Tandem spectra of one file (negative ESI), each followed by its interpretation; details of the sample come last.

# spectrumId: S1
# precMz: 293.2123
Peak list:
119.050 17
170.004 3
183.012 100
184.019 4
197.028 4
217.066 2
Tentative composition C18H29O3-. A better scan would help confirm this. Some main peaks are unassigned, so the spectrum may be mixed. Observed at 8.2 min. Energy setting: 15.

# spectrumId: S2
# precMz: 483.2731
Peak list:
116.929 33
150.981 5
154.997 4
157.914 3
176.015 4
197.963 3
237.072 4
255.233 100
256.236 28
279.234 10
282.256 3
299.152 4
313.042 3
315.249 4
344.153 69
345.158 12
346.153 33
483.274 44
Composition C22H44O9P-; not identified further. Some main peaks are unassigned, so the spectrum may be mixed. Observed at 8.2 min. Energy setting: 15.

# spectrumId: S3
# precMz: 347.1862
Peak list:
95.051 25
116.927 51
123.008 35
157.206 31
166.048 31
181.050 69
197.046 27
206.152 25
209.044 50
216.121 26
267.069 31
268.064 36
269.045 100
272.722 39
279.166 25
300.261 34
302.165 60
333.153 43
Tentative composition C20H27O5-. Some main peaks are unassigned, so the spectrum may be mixed. Observed at 9.1 min. Energy setting: 15.

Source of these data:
Mass spectrometer: Waters SYNAPT G2-S
